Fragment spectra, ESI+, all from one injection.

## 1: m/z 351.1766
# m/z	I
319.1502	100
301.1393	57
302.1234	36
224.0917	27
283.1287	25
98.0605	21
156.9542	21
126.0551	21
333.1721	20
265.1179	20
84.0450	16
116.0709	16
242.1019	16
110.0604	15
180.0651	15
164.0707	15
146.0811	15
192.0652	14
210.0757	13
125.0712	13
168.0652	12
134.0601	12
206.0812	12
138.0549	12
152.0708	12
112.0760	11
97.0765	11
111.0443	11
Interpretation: Low-mass fragments fit 126.0551 C6H8NO2+, 116.0709 C5H10NO2+, 110.0604 C6H8NO+, 98.0605 C5H8NO+, 84.0450 C4H6NO+. Ranked ion formulas (unconfirmed): C14H27N2O8+ 0.08. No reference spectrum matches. It comes off at 0.6 min.

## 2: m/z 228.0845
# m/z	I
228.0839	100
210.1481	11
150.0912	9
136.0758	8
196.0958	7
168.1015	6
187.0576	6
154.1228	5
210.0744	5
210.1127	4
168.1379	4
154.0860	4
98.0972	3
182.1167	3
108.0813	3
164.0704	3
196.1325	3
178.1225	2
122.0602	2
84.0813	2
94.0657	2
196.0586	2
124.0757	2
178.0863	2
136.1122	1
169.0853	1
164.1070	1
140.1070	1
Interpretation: Neutral losses: H2O to 210.0744, CH4O to 196.0586. Tentative composition C8H15NNaO5+. This spectrum alone may not be enough to confirm it. It comes off at 0.6 min.

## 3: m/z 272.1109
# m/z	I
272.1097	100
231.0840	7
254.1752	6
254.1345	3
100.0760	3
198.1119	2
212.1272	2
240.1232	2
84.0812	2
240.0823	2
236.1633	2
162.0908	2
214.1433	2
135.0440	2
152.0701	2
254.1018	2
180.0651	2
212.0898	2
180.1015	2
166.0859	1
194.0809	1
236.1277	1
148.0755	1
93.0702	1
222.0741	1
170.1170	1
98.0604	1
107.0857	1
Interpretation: Neutral losses: H2O to 254.1018, C2H4O2 to 212.0898, C2H2O3 to 198.1119. Low-mass fragments fit 107.0857 C8H11+, 100.0760 C5H10NO+, 98.0604 C5H8NO+, 93.0702 C7H9+, 84.0812 C5H10N+. Formula: undetermined. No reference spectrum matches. It comes off at 0.6 min.

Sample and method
Source given for the study: environmental samples
Instrument: Q Exactive
Extract: solid-phase extraction, PPL cartridge
Setting: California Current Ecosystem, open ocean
Material: seawater dissolved organic matter
Study: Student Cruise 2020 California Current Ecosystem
